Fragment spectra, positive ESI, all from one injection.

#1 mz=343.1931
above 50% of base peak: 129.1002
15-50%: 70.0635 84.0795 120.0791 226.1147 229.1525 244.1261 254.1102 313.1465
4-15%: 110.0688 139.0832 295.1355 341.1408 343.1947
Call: By mass alone: 84.0795 C5H10N+, 70.0635 C4H8N+. Commonly read as 84.0795 (lysine or pipecolate immonium), 70.0635 (proline immonium), though other structures fit. RT 143 s.

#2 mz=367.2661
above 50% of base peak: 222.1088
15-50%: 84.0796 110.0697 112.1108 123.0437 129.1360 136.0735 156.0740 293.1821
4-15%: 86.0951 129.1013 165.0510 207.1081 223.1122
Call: Likely NCCCNCCCCNCCCNC(=O)CCc1ccc(O)c(O)c1 (C19H34N4O3, [M+H]+). Likely class: Phenols. This scan alone may not settle the call. Confidence 0.72. RT 137 s.
Assigned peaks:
84.0796 C5H10N+
86.0951 C5H12N+
110.0697 C5H8N3+
112.1108 C7H14N+
123.0437 C7H7O2+ from *Cc1ccc(O)c(O)c1
129.1360 C7H17N2+ from *CCCCNCCCN
156.0740 C6H10N3O2+
293.1821 C16H25N2O3+ from *CCCCNCCCNC(=O)CCc1ccc(O)c(O)c1
Possible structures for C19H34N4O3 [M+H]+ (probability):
NCCCNCCCCNCCCNC(=O)CCc1ccc(O)c(O)c1 0.72
NCCCNCCCCN(CCCN)C(=O)CCc1ccc(O)c(O)c1 0.04
something else 0.24

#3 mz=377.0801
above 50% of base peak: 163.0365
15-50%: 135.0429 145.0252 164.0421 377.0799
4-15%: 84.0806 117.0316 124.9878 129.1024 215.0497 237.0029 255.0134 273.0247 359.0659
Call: By mass alone: 84.0806 C5H10N+. RT 130 s.

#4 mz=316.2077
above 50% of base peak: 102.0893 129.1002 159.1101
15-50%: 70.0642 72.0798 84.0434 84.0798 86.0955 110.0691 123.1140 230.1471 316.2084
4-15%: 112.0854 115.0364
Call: Likely formula C16H29NO5 ([M+H]+, ion C16H30NO5+). This scan alone may not settle the call. Confidence 0.81. RT 139 s.
Assigned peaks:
70.0642 C4H8N+
72.0798 C4H10N+
84.0434 C4H6NO+
84.0798 C5H10N+
86.0955 C5H12N+
102.0893 C5H12NO+
115.0364 C5H7O3+
316.2084 C16H30NO5+ precursor
Possible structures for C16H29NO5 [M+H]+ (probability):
COC(=O)CCC(=O)OCCN1C(C)(C)CC(O)CC1(C)C 0.09
CC1(C)CC(OC(=O)CCCC(=O)O)CC(C)(C)N1CCO (in silico) 0.03
something else 0.88

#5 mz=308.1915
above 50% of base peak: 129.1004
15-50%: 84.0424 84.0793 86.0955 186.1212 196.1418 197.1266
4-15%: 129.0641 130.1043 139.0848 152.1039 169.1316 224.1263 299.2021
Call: By mass alone: 86.0955 C5H12N+, 84.0793 C5H10N+. Commonly read as 86.0955 (leucine or isoleucine immonium), 84.0793 (lysine or pipecolate immonium), though other structures fit. RT 134 s.

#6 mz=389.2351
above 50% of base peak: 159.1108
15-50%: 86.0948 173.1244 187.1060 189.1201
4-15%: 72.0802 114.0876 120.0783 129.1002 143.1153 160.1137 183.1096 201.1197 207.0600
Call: Likely formula C17H32N4O6 ([M+H]+, ion C17H33N4O6+). Likely class: Polypeptides. Confidence 0.81. RT 133 s.
Assigned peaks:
72.0802 C4H10N+
86.0948 C5H12N+
143.1153 C7H15N2O+
159.1108 C7H15N2O2+
183.1096 C9H15N2O2+
187.1060 C8H15N2O3+
189.1201 C8H17N2O3+
201.1197 C9H17N2O3+
207.0600 C6H11N2O6+
Possible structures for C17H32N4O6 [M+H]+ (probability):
CCC(C)C(NC(=O)C(N)CO)C(=O)NC(C(=O)NC(C)C(=O)O)C(C)C 0.10
CC(C)CC(N)C(=O)NC(CO)C(=O)NC(C(=O)NC(C)C(=O)O)C(C)C (in silico) 0.05
CCC(C)C(N)C(=O)NC(CO)C(=O)NC(C(=O)NC(C)C(=O)O)C(C)C (in silico) 0.03
something else 0.82

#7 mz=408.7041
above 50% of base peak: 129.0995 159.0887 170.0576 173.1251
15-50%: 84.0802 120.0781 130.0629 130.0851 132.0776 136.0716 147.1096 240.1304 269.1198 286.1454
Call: By mass alone: 84.0802 C5H10N+. Commonly read as 84.0802 (lysine or pipecolate immonium), though other structures fit. RT 142 s.

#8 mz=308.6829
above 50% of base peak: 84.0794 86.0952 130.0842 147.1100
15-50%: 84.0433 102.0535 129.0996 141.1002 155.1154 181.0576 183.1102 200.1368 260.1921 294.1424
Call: By mass alone: 102.0535 C4H8NO2+, 86.0952 C5H12N+, 84.0794 C5H10N+. Commonly read as 86.0952 (leucine or isoleucine immonium), 84.0794 (lysine or pipecolate immonium), though other structures fit. RT 137 s.

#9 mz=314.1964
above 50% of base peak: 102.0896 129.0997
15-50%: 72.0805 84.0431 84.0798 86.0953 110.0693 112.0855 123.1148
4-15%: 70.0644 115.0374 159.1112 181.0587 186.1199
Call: By mass alone: 86.0953 C5H12N+, 84.0798 C5H10N+, 72.0805 C4H10N+, 70.0644 C4H8N+. Commonly read as 86.0953 (leucine or isoleucine immonium), 84.0798 (lysine or pipecolate immonium), though other structures fit. RT 139 s.

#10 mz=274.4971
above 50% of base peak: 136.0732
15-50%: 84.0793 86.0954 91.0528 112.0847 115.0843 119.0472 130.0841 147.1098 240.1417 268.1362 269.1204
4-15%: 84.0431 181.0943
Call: Unassigned. RT 145 s.

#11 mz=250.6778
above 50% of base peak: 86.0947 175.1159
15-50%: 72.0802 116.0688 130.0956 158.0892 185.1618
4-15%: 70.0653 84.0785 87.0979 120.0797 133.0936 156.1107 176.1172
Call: No annotation. RT 143 s.

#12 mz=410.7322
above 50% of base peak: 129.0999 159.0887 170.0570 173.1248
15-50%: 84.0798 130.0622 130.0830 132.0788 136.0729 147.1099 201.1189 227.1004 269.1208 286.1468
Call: By mass alone: 147.1099 C6H15N2O2+, 84.0798 C5H10N+. Commonly read as 84.0798 (lysine or pipecolate immonium), though other structures fit. RT 142 s.

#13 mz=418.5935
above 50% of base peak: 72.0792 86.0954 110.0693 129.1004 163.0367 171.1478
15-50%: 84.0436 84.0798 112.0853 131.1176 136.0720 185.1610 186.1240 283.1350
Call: By mass alone: 86.0954 C5H12N+, 84.0798 C5H10N+, 72.0792 C4H10N+. Commonly read as 86.0954 (leucine or isoleucine immonium), 84.0798 (lysine or pipecolate immonium), though other structures fit. RT 139 s.

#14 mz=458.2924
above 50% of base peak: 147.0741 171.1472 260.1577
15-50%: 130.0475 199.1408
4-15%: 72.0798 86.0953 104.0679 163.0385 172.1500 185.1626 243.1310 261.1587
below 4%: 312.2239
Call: [M+H]+ of C21H39N5O6; a weak lead is CCC(C)C(NC(=O)C(NC(=O)C(N)C(C)C)C(C)C)C(=O)NC(CCC(N)=O)C(=O)O or something close to it. Confidence 0.52. RT 130 s.
Assigned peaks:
72.0798 C4H10N+
86.0953 C5H12N+
163.0385 C9H7O3+
171.1472 C9H19N2O+
185.1626 C10H21N2O+
243.1310 C11H19N2O4+
260.1577 C11H22N3O4+
Possible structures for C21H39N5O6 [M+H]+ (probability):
CCC(C)C(NC(=O)C(NC(=O)C(N)C(C)C)C(C)C)C(=O)NC(CCC(N)=O)C(=O)O 0.30
CC(C)CC(NC(=O)C(NC(=O)C(N)C(C)C)C(C)C)C(=O)NC(CCC(N)=O)C(=O)O (in silico) 0.11
something else 0.59

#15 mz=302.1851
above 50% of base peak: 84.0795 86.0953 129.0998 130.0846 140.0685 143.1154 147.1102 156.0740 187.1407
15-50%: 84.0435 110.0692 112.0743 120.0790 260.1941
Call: By mass alone: 147.1102 C6H15N2O2+, 86.0953 C5H12N+, 84.0795 C5H10N+. Commonly read as 86.0953 (leucine or isoleucine immonium), 84.0795 (lysine or pipecolate immonium), though other structures fit. Ranked ion formulas (unconfirmed): C17H24N3O2+ 0.47. RT 142 s.

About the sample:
Species: Solanum tuberosum
MS platform: maXis
Study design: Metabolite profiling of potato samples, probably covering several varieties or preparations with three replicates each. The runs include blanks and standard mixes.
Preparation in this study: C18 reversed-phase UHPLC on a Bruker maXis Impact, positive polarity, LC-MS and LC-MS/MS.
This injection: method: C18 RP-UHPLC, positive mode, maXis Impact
Dataset: Food potato 2018
Tags: Food, potato
